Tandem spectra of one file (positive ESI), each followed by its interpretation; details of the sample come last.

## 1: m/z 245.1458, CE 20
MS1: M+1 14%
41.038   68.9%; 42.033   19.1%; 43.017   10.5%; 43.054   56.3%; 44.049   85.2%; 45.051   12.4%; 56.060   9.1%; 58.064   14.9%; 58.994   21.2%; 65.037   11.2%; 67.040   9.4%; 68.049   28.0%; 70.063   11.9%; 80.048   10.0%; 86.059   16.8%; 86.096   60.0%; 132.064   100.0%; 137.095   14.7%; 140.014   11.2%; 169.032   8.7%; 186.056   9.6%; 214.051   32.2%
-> Best ion formula, uncertain: C11H21N2O4+. A better scan would help confirm this. (p = 0.79). tR 293 s.
Peak assignments: m/z 41.038 C3H5+; m/z 42.033 C2H4N+; m/z 43.017 C2H3O+; m/z 43.054 C3H7+; m/z 44.049 C2H6N+; m/z 58.064 C3H8N+; m/z 65.037 C5H5+; m/z 68.049 C4H6N+; m/z 80.048 C5H6N+; m/z 86.059 C4H8NO+; m/z 86.096 C5H12N+; m/z 132.064 C5H10NO3+; m/z 137.095 C9H13O+
Possible structures for C11H20N2O4 [M+H]+ (probability): CC(C)CC(N)C(=O)N1CC(O)CC1C(=O)O (0.09); isoleucyl-hydroxyproline, CCC(C)C(N)C(=O)N1CC(O)CC1C(=O)O (0.09); other (0.82)

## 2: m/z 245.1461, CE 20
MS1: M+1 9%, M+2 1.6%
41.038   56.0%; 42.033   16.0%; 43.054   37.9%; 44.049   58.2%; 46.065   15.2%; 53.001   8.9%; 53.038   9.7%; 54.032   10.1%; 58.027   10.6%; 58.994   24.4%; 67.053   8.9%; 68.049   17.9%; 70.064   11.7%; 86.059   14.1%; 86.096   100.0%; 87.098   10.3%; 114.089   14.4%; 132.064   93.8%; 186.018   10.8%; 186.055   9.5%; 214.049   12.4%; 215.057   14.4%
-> Best ion formula, uncertain: C11H21N2O4+. Likely class: Carboxylic acids and derivatives. A better scan would help confirm this. (p = 0.77). tR 294 s.
Peak assignments: m/z 41.038 C3H5+; m/z 42.033 C2H4N+; m/z 43.054 C3H7+; m/z 44.049 C2H6N+; m/z 46.065 C2H8N+; m/z 53.001 C3HO+; m/z 53.038 C4H5+; m/z 54.032 C3H4N+; m/z 58.027 C2H4NO+; m/z 67.053 C5H7+; m/z 68.049 C4H6N+; m/z 70.064 C4H8N+; m/z 86.059 C4H8NO+; m/z 86.096 C5H12N+; m/z 114.089 C6H12NO+; m/z 132.064 C5H10NO3+
Possible structures for C11H20N2O4 [M+H]+ (probability): CC(C)CC(N)C(=O)N1CC(O)CC1C(=O)O (0.15); isoleucyl-hydroxyproline, CCC(C)C(N)C(=O)N1CC(O)CC1C(=O)O (0.12); other (0.73)

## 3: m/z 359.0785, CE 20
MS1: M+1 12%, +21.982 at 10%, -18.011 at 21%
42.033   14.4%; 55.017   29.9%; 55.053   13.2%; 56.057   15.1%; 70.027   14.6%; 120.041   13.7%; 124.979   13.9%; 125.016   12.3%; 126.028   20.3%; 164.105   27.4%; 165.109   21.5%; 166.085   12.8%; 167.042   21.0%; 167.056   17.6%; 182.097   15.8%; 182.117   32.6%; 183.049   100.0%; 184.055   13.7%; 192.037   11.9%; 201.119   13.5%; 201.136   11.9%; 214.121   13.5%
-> Mass differences fit C6H8O6 to 183.049. By mass alone: 70.027 C3H4NO+, 55.053 C4H7+, 55.017 C3H3O+, 42.033 C2H4N+. No confident formula. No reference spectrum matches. tR 295 s.

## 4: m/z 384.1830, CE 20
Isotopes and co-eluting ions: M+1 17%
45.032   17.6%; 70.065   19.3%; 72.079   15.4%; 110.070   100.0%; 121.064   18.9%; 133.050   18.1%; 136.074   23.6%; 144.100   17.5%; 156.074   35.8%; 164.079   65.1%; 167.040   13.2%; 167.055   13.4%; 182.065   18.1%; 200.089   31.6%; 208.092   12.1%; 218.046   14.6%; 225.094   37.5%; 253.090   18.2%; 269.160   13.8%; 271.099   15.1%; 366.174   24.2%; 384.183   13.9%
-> Best ion formula, uncertain: C16H26N5O6+. A better scan would help confirm this. (p = 0.73). tR 296 s.
Peak assignments: m/z 45.032 C2H5O+; m/z 70.065 C4H8N+; m/z 72.079 C4H10N+; m/z 110.070 C5H8N3+; m/z 121.064 C8H9O+; m/z 136.074 C8H10NO+; m/z 144.100 C7H14NO2+; m/z 208.092 C6H14N3O5+; m/z 253.090 C10H13N4O4+; m/z 269.160 C12H21N4O3+; m/z 271.099 C10H15N4O5+; m/z 366.174 C16H24N5O5+ (loss of H2O); m/z 384.183 C16H26N5O6+ precursor

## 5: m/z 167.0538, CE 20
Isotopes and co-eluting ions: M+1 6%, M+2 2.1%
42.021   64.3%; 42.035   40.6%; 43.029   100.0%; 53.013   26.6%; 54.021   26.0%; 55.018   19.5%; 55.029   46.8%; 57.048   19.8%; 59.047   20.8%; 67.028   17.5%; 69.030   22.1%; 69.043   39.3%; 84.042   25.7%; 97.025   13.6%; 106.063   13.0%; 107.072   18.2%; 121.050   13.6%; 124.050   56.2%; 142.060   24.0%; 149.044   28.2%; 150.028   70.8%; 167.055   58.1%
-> Best ion formula, uncertain: C6H7N4O2+. (p = 0.69). tR 294 s.
Peak assignments: m/z 42.035 C2H4N+; m/z 53.013 C2HN2+; m/z 55.018 C3H3O+; m/z 55.029 C2H3N2+; m/z 67.028 C3H3N2+; m/z 69.043 C3H5N2+ (loss of C3H2N2O2); m/z 121.050 C5H5N4+ (loss of CH2O2); m/z 124.050 C5H6N3O+ (loss of HNCO); m/z 149.044 C6H5N4O+ (loss of H2O); m/z 150.028 C6H4N3O2+ (loss of NH3); m/z 167.055 C6H7N4O2+ precursor
Possible structures for C6H6N4O2 [M+H]+ (probability): 7-methylxanthine, Cn1cnc2nc(O)nc(O)c21 (0.34); other (0.66)

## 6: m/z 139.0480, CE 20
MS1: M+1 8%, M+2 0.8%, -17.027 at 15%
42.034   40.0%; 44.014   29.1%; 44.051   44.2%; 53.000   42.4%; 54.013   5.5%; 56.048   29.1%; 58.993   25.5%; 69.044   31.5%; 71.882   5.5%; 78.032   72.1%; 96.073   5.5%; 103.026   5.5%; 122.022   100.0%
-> Likely formula C6H6N2O2 ([M+H]+, ion C6H7N2O2+). A better scan would help confirm this. (p = 0.76). tR 293 s.
Peak assignments: m/z 42.034 C2H4N+ (loss of C4H3NO2); m/z 44.014 CH2NO+ (loss of C5H5NO); m/z 53.000 C3HO+ (loss of C3H6N2O); m/z 56.048 C3H6N+ (loss of C3HNO2); m/z 69.044 C3H5N2+ (loss of C3H2O2); m/z 78.032 C5H4N+ (loss of CH3NO2); m/z 122.022 C6H4NO2+ (loss of NH3)
Possible structures for C6H6N2O2 [M+H]+ (probability): 6-aminonicotinic acid, Nc1ccc(C(=O)O)cn1 (0.31); 4-aminonicotinic acid, Nc1ccncc1C(=O)O (0.07); 2-aminonicotinic acid, Nc1ncccc1C(=O)O (0.04); other (0.58)

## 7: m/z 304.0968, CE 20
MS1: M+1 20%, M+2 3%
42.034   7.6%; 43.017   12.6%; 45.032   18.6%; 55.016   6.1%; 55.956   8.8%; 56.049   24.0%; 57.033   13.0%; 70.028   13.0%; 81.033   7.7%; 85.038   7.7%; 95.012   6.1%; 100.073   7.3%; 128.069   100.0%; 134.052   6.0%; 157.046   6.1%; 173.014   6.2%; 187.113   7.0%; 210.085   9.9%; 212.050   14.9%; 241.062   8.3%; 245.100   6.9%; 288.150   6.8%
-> By mass alone: 85.038 C3H5N2O+, 70.028 C3H4NO+, 57.033 C3H5O+, 56.049 C3H6N+, 55.016 C3H3O+, 45.032 C2H5O+, 43.017 C2H3O+, 42.034 C2H4N+. No confident formula. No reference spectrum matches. tR 294 s.

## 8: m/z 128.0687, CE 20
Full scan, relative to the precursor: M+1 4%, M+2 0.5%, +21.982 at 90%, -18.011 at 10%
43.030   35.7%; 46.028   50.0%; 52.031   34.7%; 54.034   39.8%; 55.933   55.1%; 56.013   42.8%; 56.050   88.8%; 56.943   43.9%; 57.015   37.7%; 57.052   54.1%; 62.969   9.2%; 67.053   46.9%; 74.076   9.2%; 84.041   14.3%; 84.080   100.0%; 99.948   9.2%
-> Best ion formula, uncertain: C6H10NO2+. May be an in-source fragment. (p = 0.64). tR 292 s.
Peak assignments: m/z 46.028 CH4NO+ (loss of C5H6O); m/z 54.034 C3H4N+ (loss of C3H6O2); m/z 56.013 C2H2NO+ (loss of C4H8O); m/z 56.050 C3H6N+ (loss of C3H4O2); m/z 67.053 C5H7+ (loss of CH3NO2); m/z 84.080 C5H10N+ (loss of CO2)

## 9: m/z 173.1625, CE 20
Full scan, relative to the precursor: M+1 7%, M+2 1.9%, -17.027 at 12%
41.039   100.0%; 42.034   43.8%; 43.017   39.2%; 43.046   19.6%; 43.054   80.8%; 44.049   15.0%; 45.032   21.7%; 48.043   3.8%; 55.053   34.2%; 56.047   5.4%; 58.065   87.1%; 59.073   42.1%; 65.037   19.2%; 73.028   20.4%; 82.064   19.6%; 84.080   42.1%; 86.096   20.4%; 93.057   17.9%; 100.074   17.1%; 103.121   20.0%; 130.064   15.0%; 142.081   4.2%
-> The ion is C9H21N2O+. A better scan would help confirm this. (p = 0.94). tR 297 s.
Peak assignments: m/z 41.039 C3H5+; m/z 42.034 C2H4N+; m/z 43.017 C2H3O+; m/z 43.054 C3H7+; m/z 44.049 C2H6N+; m/z 45.032 C2H5O+; m/z 55.053 C4H7+; m/z 58.065 C3H8N+; m/z 65.037 C5H5+; m/z 82.064 C5H8N+ (loss of C4H13NO); m/z 84.080 C5H10N+ (loss of C4H11NO); m/z 86.096 C5H12N+ (loss of C4H9NO); m/z 100.074 C5H10NO+ (loss of C4H11N); m/z 103.121 C5H15N2+ (loss of C4H6O)

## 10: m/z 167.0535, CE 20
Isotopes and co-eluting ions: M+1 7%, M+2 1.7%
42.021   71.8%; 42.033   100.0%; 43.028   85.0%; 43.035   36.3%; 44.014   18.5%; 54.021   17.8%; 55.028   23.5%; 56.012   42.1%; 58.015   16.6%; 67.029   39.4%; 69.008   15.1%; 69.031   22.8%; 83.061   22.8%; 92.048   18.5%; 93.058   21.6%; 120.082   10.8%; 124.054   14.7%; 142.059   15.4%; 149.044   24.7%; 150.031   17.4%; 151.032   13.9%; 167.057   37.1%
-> The ion is C6H7N4O2+. A better scan would help confirm this. (p = 0.95). tR 294 s.
Peak assignments: m/z 42.033 C2H4N+; m/z 44.014 CH2NO+; m/z 55.028 C2H3N2+; m/z 56.012 C2H2NO+; m/z 67.029 C3H3N2+; m/z 69.008 C2HN2O+ (loss of C4H6N2O); m/z 83.061 C4H7N2+ (loss of C2N2O2); m/z 149.044 C6H5N4O+ (loss of H2O); m/z 150.031 C6H4N3O2+ (loss of NH3); m/z 167.057 C6H7N4O2+ precursor
Possible structures for C6H6N4O2 [M+H]+ (probability): 7-methylxanthine, Cn1cnc2nc(O)nc(O)c21 (0.19); 1-methyl-7,9-dihydropurine-6,8-dione, Cn1cnc2[nH]c(=O)[nH]c2c1=O (0.04); other (0.77)

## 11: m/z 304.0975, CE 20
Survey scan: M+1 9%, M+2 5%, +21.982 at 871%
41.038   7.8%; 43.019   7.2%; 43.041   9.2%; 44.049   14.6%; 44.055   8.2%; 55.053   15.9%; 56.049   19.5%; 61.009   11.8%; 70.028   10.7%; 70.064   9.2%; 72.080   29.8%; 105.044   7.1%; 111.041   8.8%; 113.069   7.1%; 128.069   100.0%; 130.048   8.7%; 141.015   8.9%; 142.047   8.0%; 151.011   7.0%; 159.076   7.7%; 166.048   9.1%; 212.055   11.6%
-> Mass differences fit C6H8O6 to 128.069. By mass alone: 72.080 C4H10N+, 70.064 C4H8N+, 70.028 C3H4NO+, 56.049 C3H6N+, 55.053 C4H7+, 44.049 C2H6N+, 43.019 C2H3O+, 41.038 C3H5+. No confident formula. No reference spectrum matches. tR 293 s.

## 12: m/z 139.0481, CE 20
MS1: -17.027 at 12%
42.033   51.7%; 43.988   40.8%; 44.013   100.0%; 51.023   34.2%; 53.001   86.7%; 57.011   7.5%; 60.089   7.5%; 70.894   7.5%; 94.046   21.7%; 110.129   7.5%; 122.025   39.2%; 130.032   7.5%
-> Best ion formula, uncertain: C6H7N2O2+. A better scan would help confirm this. (p = 0.89). tR 292 s.
Peak assignments: m/z 42.033 C2H4N+ (loss of C4H3NO2); m/z 44.013 CH2NO+ (loss of C5H5NO); m/z 51.023 C4H3+ (loss of C2H4N2O2); m/z 53.001 C3HO+ (loss of C3H6N2O)

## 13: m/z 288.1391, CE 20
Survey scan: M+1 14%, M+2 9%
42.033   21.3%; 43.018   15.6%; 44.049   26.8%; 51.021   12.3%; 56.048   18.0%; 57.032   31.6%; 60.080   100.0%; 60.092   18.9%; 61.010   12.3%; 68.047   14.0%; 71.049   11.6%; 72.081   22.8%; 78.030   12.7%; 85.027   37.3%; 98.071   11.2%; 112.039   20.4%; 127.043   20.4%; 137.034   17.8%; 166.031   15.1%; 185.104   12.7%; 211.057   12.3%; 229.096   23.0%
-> Best ion formula, uncertain: C13H22NO6+. A better scan would help confirm this. (p = 0.81). tR 296 s.
Peak assignments: m/z 42.033 C2H4N+; m/z 43.018 C2H3O+; m/z 44.049 C2H6N+; m/z 51.021 C4H3+; m/z 56.048 C3H6N+; m/z 57.032 C3H5O+; m/z 60.080 C3H10N+; m/z 71.049 C4H7O+; m/z 72.081 C4H10N+; m/z 85.027 C4H5O2+; m/z 112.039 C5H6NO2+; m/z 211.057 C10H11O5+ (loss of C3H11NO)

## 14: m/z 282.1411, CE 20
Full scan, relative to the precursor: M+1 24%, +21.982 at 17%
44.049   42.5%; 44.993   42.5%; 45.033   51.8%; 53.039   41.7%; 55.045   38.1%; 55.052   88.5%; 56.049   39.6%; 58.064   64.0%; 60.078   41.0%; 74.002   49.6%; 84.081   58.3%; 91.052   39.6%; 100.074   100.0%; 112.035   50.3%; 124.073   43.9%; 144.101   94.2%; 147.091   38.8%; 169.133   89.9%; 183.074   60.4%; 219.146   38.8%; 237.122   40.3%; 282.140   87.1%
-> Mass differences fit CH3NO to 237.122. By mass alone: 84.081 C5H10N+, 58.064 C3H8N+, 56.049 C3H6N+, 55.052 C4H7+, 45.033 C2H5O+, 44.049 C2H6N+. No confident formula. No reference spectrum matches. tR 295 s.

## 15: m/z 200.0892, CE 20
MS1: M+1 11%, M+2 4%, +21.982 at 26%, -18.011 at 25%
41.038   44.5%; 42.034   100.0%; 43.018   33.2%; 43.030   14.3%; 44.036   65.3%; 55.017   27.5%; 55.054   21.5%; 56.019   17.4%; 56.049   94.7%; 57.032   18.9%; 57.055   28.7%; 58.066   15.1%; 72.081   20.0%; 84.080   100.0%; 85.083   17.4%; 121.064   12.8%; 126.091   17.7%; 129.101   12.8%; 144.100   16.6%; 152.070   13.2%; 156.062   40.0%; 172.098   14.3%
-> Best ion formula, uncertain: C9H14NO4+. A better scan would help confirm this. (p = 0.80). tR 295 s.
Peak assignments: m/z 41.038 C3H5+; m/z 42.034 C2H4N+; m/z 43.018 C2H3O+; m/z 55.017 C3H3O+; m/z 55.054 C4H7+; m/z 56.049 C3H6N+; m/z 57.032 C3H5O+; m/z 58.066 C3H8N+; m/z 72.081 C4H10N+; m/z 84.080 C5H10N+; m/z 121.064 C8H9O+ (loss of CH5NO3); m/z 126.091 C7H12NO+ (loss of C2H2O3); m/z 144.100 C7H14NO2+ (loss of C2O2); m/z 152.070 C8H10NO2+ (loss of CH4O2)

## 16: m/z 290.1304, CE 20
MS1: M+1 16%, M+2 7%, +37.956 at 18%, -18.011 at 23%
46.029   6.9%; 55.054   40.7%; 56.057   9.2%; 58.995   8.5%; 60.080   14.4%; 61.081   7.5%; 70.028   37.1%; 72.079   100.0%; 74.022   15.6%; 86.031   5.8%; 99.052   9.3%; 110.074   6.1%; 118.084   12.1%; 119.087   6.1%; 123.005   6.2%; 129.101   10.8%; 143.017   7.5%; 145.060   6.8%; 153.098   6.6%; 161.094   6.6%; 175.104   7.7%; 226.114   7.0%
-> Likely formula C11H19N3O6 ([M+H]+, ion C11H20N3O6+). A better scan would help confirm this. (p = 0.90). tR 292 s.
Peak assignments: m/z 46.029 CH4NO+; m/z 55.054 C4H7+; m/z 60.080 C3H10N+; m/z 70.028 C3H4NO+; m/z 72.079 C4H10N+; m/z 74.022 C2H4NO2+; m/z 118.084 C5H12NO2+; m/z 119.087 C9H11+; m/z 129.101 C6H13N2O+; m/z 145.060 C5H9N2O3+
Possible structures for C11H19N3O6 [M+H]+ (probability): Asp-Gly-Val, CC(C)C(NC(=O)CNC(=O)C(N)CC(=O)O)C(=O)O (0.07); CC(C)C(NC(=O)CNC(=O)CC(N)C(=O)O)C(=O)O (in silico) (0.04); other (0.89)

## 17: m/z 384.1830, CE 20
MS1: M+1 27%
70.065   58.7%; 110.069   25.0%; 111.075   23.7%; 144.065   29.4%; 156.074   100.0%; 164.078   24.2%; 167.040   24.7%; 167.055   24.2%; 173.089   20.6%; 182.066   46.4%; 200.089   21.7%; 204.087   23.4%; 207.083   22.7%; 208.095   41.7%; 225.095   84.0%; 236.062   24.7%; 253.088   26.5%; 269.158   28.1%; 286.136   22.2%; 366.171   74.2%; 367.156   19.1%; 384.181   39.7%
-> Best ion formula, uncertain: C16H26N5O6+. A better scan would help confirm this. (p = 0.77). tR 295 s.
Peak assignments: m/z 70.065 C4H8N+; m/z 144.065 C6H10NO3+; m/z 208.095 C11H14NO3+; m/z 225.095 C9H13N4O3+; m/z 236.062 C5H10N5O6+; m/z 269.158 C12H21N4O3+; m/z 286.136 C12H20N3O5+ (loss of C4H6N2O); m/z 367.156 C16H23N4O6+ (loss of NH3); m/z 384.181 C16H26N5O6+ precursor

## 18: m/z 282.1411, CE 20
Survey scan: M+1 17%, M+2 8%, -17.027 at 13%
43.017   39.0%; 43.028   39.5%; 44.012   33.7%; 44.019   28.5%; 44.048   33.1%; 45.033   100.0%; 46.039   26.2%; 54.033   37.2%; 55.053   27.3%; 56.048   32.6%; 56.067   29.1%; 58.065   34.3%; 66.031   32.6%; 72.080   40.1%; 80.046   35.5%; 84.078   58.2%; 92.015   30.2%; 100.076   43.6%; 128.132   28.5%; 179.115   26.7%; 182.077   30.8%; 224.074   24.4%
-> By mass alone: 72.080 C4H10N+, 58.065 C3H8N+, 56.048 C3H6N+, 55.053 C4H7+, 54.033 C3H4N+, 45.033 C2H5O+, 44.048 C2H6N+, 43.017 C2H3O+. No confident formula. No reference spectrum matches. tR 296 s.

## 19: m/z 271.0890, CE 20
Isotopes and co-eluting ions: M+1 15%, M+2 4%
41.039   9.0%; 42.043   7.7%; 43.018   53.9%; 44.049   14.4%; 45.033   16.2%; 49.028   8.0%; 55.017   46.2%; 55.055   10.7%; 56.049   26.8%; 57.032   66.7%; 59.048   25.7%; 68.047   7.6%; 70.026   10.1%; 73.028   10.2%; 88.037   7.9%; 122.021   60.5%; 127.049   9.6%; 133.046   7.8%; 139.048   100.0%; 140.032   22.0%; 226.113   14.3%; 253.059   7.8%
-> Likely formula C11H14N2O6 ([M+H]+, ion C11H15N2O6+). (p = 0.87). tR 292 s.
Peak assignments: m/z 41.039 C3H5+; m/z 43.018 C2H3O+; m/z 44.049 C2H6N+; m/z 45.033 C2H5O+; m/z 49.028 CH5O2+; m/z 55.017 C3H3O+; m/z 55.055 C4H7+; m/z 56.049 C3H6N+; m/z 57.032 C3H5O+; m/z 59.048 C3H7O+; m/z 68.047 C4H6N+; m/z 73.028 C3H5O2+; m/z 122.021 C6H4NO2+; m/z 127.049 C5H7N2O2+; m/z 139.048 C6H7N2O2+; m/z 140.032 C6H6NO3+

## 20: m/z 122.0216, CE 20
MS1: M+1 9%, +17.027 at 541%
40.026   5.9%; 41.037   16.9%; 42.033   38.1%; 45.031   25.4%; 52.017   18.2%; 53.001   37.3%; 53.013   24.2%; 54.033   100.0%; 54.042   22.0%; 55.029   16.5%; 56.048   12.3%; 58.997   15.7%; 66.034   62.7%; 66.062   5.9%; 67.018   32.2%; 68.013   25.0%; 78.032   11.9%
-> Best ion formula, uncertain: C6H4NO2+. Another ion of the same compound would help confirm this. (p = 0.88). tR 295 s.
Peak assignments: m/z 52.017 C3H2N+ (loss of C3H2O2); m/z 53.001 C3HO+ (loss of C3H3NO); m/z 66.034 C4H4N+ (loss of C2O2); m/z 67.018 C4H3O+ (loss of C2HNO); m/z 68.013 C3H2NO+ (loss of C3H2O); m/z 78.032 C5H4N+ (loss of CO2)

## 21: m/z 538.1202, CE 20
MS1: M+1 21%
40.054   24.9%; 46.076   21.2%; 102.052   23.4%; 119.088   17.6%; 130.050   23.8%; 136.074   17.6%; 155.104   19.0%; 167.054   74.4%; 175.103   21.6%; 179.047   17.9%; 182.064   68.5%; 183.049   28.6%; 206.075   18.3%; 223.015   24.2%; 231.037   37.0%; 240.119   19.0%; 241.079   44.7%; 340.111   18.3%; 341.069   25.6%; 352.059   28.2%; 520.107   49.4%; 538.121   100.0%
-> Mass differences fit H2O to 520.107. No confident formula. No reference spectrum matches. tR 296 s.

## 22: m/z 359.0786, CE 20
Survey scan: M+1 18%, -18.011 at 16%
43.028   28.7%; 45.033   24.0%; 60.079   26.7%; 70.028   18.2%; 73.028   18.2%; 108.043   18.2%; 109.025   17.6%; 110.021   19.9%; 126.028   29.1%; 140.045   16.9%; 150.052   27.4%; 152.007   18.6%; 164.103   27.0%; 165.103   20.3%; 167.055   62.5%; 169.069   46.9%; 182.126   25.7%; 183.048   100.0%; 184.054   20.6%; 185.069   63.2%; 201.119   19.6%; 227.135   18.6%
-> Mass differences fit C6H8O6 to 183.048. By mass alone: 73.028 C3H5O2+, 70.028 C3H4NO+, 60.079 C3H10N+, 45.033 C2H5O+. No confident formula. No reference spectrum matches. tR 296 s.

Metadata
Organism: Homo sapiens
Instrument: Bruker TIMS tof MS
Study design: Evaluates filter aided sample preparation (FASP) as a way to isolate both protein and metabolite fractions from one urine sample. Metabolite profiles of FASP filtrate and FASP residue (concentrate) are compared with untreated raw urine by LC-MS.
Material: urine
Extract: untreated raw urine
Sample metadata: factor: Metabolite peak Area; chromatography: Reversed phase; Bruker Intensity Solo 1.8 C18-2 (2.1 × 100 mm 1.8 μm 90 Å)
Title: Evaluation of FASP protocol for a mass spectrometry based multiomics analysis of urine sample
